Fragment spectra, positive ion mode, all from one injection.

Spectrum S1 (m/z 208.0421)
# medium (5-25%)
161.9872, 180.1421, 154.0405, 59.0609, 208.0392, 150.0544 [C8H8NO2+ (loss of C2H2S)], 85.0646, 91.0517
# strong (25-60%)
149.0058 [C8H5OS+ (loss of C2H5NO)]
# very strong (above 60% of base peak)
166.0311 [C8H8NOS+ (loss of C2H2O)]
Tentative composition C10H10NO2S+. This spectrum alone may not be enough to confirm it.
Structure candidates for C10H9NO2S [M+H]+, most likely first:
  N-(3-hydroxy-1-benzothiophen-5-yl)acetamide, CC(=O)Nc1ccc2scc(O)c2c1 0.16
  none of these 0.84

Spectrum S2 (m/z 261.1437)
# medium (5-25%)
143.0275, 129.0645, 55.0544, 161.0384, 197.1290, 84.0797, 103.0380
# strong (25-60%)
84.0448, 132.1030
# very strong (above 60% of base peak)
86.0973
Small ions: 55.0544 C4H7+.

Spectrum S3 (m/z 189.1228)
# medium (5-25%)
88.9814, 44.0508, 56.9655, 55.0541 [C4H7+], 69.0444 [C3H5N2+], 70.9787, 56.0500 [C3H6N+], 118.9917, 118.9242
# very strong (above 60% of base peak)
86.0969 [C5H12N+]
C8H17N2O3+; most likely C8H16N2O3 as [M+H]+. No structure assigned. Class: Carboxylic acids and derivatives.

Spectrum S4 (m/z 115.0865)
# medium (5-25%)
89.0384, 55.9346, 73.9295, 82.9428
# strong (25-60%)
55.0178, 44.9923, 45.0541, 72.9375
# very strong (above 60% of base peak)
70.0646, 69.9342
C5H11N2O+; most likely C5H10N2O as [M+H]+. No structure assigned. Much of the strong signal is not assigned to this ion.

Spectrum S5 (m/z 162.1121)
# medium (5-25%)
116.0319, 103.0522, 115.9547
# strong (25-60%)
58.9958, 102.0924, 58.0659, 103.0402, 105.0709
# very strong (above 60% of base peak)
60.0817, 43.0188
Tentative composition C7H16NO3+.

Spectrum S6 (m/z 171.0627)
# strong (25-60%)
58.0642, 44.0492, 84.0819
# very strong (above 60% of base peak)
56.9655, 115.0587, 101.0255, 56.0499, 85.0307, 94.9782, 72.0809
No annotation.

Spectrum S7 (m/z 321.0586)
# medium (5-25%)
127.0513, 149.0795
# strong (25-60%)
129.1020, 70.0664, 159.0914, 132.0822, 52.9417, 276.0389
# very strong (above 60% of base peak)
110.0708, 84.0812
Small ions: 129.1020 C6H13N2O+, 110.0708 C5H8N3+. Possible markers: 110.0708 (histidine immonium).

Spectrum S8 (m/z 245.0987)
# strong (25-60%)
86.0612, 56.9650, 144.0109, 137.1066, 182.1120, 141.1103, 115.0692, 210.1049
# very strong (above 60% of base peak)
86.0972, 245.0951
Unassigned.

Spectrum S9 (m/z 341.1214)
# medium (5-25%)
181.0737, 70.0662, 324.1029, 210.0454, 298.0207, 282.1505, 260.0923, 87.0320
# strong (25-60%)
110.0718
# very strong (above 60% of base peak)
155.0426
Unassigned.

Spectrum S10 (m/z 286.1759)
# medium (5-25%)
114.0534, 70.0672, 181.0719, 84.0448 [C4H6NO+], 242.1490 [C11H20N3O3+ (loss of C2H4O)]
# strong (25-60%)
173.0884, 269.1437, 127.0853, 84.0812 [C5H10N+]
# very strong (above 60% of base peak)
126.1268 [C8H16N+]
Tentative composition C13H24N3O4+.

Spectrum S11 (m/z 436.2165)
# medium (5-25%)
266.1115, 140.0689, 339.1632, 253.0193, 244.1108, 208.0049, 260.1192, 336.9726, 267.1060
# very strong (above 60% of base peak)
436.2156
No annotation.

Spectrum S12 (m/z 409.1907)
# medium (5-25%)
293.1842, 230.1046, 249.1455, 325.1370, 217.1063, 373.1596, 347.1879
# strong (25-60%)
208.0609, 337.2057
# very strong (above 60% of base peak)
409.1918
No confident match or formula.

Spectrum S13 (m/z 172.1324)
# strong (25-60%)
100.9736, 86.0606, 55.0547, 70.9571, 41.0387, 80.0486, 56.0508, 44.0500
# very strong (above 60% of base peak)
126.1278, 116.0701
Losses from the precursor: CH2O2 to 126.1278, C4H8 to 116.0701. Small ions: 126.1278 C8H16N+, 116.0701 C5H10NO2+, 41.0387 C3H5+.

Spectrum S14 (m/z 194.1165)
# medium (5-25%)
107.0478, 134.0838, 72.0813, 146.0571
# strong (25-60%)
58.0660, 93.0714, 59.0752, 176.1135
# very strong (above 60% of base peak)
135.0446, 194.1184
Unassigned.

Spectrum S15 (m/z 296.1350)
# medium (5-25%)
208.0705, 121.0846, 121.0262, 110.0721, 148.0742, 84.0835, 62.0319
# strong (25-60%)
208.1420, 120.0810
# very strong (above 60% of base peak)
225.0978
Unknown.

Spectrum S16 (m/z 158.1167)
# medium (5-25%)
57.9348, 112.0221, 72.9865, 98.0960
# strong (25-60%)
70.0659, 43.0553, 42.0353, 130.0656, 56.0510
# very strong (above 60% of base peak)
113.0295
Losses from the precursor: C2H4O2 to 98.0960. Small ions: 98.0960 C6H12N+.

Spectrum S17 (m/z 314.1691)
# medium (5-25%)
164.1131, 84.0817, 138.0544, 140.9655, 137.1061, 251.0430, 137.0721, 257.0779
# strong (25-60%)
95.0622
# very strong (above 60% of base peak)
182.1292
Small ions: 138.0544 C7H8NO2+.

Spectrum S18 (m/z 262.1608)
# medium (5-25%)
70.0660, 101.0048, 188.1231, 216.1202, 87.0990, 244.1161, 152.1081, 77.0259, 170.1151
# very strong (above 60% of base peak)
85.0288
Not annotated.

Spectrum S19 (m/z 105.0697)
# weak (below 5%)
105.0696 [C8H9+ (precursor)]
# medium (5-25%)
79.0542 [C6H7+ (loss of C2H2)], 103.0536
# strong (25-60%)
51.0237 [C4H3+ (loss of C4H6)]
# very strong (above 60% of base peak)
77.0391 [C6H5+ (loss of C2H4)]
Tentative composition C8H9+. This spectrum alone may not be enough to confirm it.

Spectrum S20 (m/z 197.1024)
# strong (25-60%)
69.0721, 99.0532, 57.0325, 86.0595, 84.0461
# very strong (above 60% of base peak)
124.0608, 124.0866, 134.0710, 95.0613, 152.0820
The ion at 99.0532 would be the monomer if this is a proton-bound dimer. Small ions: 152.0820 C7H10N3O+, 134.0710 C7H8N3+, 124.0866 C6H10N3+, 86.0595 C4H8NO+.

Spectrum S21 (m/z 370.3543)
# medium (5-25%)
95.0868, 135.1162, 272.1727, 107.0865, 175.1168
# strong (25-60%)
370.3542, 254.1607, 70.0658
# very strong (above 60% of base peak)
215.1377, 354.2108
Small ions: 135.1162 C10H15+.

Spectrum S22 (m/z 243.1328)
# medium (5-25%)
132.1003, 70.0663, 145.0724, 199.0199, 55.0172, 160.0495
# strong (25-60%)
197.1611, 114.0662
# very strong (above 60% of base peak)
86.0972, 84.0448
Unknown.

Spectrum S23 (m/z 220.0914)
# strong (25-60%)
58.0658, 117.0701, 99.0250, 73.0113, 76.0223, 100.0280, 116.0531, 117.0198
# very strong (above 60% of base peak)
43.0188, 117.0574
Small ions: 117.0701 C9H9+.

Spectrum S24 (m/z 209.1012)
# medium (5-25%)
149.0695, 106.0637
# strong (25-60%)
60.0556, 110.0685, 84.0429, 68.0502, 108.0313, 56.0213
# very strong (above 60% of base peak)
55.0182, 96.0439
Small ions: 96.0439 C5H6NO+, 55.0182 C3H3O+.

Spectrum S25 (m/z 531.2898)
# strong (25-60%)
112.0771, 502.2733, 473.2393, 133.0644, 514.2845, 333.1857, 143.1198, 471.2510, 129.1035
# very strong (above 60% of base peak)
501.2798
Losses from the precursor: CH2O to 501.2798.

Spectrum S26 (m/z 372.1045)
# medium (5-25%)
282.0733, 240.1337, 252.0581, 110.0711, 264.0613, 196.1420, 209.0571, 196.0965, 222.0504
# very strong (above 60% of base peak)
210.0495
Tentative formulas, best first: C15H22N3O4S2+ (score 0.25, explains 72%). Small ions: 110.0711 C5H8N3+.

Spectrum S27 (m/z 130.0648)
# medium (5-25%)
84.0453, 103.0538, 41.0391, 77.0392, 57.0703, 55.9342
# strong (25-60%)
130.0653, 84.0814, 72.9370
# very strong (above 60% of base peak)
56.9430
Tentative composition C9H8N+. This spectrum alone may not be enough to confirm it. Much of the strong signal is not assigned to this ion.

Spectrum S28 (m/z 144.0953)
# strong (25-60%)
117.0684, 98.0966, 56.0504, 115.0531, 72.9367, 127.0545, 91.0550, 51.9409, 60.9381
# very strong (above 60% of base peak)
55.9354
Not annotated.

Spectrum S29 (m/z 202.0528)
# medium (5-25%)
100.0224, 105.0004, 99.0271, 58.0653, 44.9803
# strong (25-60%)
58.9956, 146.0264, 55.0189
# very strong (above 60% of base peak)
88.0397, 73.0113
Losses from the precursor: C5H7NO3 to 73.0113. Small ions: 58.0653 C3H8N+.

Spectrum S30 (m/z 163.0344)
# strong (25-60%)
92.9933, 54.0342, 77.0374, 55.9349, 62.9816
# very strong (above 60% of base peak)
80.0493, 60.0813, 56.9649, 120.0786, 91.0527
Not annotated.

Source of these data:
Source: Homo sapiens
Acquired on: 6545 Q-TOF LC/MS
Project: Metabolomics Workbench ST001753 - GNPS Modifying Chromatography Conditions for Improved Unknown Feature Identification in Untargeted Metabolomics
